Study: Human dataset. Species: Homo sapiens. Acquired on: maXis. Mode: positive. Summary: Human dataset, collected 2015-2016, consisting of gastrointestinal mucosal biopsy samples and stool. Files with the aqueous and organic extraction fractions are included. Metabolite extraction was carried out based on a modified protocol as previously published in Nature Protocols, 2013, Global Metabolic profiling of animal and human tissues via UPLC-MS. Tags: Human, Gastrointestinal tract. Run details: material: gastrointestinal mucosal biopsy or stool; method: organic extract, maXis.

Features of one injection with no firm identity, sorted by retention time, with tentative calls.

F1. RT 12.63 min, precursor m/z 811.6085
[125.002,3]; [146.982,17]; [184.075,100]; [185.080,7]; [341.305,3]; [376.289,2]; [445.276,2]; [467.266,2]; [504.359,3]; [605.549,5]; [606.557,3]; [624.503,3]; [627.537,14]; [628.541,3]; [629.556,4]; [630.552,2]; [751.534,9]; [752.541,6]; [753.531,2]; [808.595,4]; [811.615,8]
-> A weak lead: PC 38:4, C46H84NO8P, [M+H]+. What was isolated is the M+1 isotope of that ion. Estimated probability 0.53.

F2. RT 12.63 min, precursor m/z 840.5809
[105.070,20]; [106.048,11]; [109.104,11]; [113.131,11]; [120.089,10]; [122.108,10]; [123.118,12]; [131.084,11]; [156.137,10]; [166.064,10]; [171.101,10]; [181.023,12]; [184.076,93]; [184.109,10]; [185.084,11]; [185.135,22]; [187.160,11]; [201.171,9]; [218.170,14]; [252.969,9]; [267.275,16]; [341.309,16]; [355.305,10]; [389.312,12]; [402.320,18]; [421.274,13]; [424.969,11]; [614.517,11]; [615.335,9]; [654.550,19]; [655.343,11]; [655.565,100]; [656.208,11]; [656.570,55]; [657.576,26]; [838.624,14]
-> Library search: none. Formula: undetermined. Fragments with one fitting formula: 113.131 C8H17+, 106.048 C3H8NO3+, 105.070 C8H9+.

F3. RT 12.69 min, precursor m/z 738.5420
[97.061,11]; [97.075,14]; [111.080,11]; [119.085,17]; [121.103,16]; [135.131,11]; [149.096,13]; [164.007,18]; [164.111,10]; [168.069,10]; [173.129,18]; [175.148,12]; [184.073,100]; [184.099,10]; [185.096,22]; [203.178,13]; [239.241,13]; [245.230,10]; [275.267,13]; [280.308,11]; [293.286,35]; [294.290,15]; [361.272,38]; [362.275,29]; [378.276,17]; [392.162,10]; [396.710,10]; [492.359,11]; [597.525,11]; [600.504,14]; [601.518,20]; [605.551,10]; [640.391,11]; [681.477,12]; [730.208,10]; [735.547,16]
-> Ion formula probably C42H77NO7P+. Likely class: Glycerophospholipids. Estimated probability 0.59.
Fragment ions: 605.551: C39H73O4+ | 601.518: C39H69O4+ | 597.525: C40H69O3+ | 492.359: C29H51NO3P+ | 361.272: C23H37O3+ | 203.178: C15H23+ | 185.096: C13H13O+ | 175.148: C13H19+ | 149.096: C10H13O+ | 119.085: C9H11+ | 111.080: C7H11O+

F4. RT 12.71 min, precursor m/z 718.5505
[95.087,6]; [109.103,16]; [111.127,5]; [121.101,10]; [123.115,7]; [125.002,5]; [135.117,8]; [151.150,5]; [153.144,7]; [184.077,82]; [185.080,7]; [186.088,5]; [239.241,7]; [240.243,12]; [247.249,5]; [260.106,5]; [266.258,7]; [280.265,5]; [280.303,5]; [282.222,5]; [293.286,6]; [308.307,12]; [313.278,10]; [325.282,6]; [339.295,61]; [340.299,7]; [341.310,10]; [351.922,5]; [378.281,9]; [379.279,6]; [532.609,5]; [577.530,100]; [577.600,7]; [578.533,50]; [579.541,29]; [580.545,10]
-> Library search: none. Formula: undetermined. Precursor loses C2H8NO4P to 577.530. Fragments with one fitting formula: 135.117 C10H15+, 121.101 C9H13+.

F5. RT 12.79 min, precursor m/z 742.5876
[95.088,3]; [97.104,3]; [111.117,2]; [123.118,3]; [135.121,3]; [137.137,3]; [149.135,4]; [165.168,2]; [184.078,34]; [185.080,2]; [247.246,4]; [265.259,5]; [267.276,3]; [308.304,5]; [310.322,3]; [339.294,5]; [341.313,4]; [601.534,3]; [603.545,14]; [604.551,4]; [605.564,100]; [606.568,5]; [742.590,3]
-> Ion formula probably C41H81N3O6P+. A better scan would help confirm this. Estimated probability 0.70.
Fragment ions: 742.590: C41H81N3O6P+ precursor | 341.313: C20H41N2O2+ | 308.304: C19H38N3+

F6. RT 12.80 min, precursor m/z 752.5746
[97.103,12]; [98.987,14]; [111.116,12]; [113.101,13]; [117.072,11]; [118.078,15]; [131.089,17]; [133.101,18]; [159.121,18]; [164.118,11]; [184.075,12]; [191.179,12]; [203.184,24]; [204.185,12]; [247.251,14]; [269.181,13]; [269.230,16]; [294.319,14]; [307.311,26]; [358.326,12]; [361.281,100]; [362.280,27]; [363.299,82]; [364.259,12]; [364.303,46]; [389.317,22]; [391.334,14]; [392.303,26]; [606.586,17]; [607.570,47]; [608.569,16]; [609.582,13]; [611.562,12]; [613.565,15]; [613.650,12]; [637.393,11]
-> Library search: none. Formula: undetermined. Fragments with one fitting formula: 133.101 C10H13+, 111.116 C8H15+.

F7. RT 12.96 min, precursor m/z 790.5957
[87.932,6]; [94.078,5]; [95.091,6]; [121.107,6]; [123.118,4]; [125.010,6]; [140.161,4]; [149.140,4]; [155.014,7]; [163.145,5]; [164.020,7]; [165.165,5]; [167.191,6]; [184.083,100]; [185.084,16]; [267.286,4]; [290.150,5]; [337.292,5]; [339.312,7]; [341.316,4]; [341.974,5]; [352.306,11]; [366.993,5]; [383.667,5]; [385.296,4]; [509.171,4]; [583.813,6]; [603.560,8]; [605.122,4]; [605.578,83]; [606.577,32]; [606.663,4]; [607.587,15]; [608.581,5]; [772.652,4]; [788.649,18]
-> Probably PS O-37:1, C43H84NO9P, as [M+H]+. Estimated probability 0.86.
Fragment ions: 385.296: C22H41O5+ | 290.150: C13H25NO4P+ | 164.020: C4H6NO6+

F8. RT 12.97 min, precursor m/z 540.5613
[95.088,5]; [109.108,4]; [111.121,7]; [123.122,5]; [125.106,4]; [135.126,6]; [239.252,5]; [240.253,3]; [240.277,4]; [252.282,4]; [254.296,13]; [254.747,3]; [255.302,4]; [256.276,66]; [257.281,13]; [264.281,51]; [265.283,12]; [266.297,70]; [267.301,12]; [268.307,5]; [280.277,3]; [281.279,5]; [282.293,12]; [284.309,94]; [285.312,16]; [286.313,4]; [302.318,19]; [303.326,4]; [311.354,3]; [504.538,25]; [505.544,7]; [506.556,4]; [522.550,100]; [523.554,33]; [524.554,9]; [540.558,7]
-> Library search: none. Formula: undetermined. Precursor loses H2O to 522.550, 2 H2O to 504.538.

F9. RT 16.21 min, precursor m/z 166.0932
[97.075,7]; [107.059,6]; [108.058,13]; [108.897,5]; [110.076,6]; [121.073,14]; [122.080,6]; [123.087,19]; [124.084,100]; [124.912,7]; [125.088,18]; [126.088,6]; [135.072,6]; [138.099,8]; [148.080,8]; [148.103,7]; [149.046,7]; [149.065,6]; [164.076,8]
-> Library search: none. Formula: undetermined. Precursor loses C2H2O to 124.084, HNCO to 123.087. Fragments with one fitting formula: 122.080 C4H12NO3+.

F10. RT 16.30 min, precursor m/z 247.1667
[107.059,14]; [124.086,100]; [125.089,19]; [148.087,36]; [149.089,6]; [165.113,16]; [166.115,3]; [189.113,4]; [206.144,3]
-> Ion formula probably C12H19N6+. Estimated probability 0.74.
Fragment ions: 189.113: C10H13N4+ (C2H6N2 lost) | 165.113: C8H13N4+ (C4H6N2 lost) | 148.087: C8H10N3+ (C4H9N3 lost) | 124.086: C6H10N3+ | 107.059: C6H7N2+

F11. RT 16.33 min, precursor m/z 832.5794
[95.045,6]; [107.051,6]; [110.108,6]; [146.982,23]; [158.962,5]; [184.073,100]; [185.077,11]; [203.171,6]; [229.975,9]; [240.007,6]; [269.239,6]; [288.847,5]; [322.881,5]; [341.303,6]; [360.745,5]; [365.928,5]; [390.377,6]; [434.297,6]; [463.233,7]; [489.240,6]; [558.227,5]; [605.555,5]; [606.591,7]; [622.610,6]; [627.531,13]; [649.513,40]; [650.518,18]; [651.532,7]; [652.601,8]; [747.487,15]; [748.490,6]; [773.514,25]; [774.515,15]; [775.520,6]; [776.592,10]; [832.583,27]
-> Ion formula probably C46H84NNaO8P+. Likely class: Glycerophospholipids. Estimated probability 0.61.
Fragment ions: 832.583: C46H84NNaO8P+ precursor | 747.487: C41H73NaO8P+ (C5H11N lost) | 622.610: C40H80NO3+ | 489.240: C25H39NaO6P+ | 341.303: C21H41O3+ | 146.982: C2H5NaO4P+ | 95.045: C4H8NaO+

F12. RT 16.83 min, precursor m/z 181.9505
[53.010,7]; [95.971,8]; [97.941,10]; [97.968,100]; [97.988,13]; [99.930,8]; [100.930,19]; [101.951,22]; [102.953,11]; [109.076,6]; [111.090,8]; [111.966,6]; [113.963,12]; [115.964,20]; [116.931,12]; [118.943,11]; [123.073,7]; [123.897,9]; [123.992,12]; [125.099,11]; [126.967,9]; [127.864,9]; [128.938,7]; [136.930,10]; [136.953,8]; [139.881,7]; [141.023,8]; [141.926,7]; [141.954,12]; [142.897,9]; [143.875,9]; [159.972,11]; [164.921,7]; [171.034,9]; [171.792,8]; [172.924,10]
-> Likely inorganic or metal-containing ion. A better scan would help confirm this. Estimated probability 0.78.
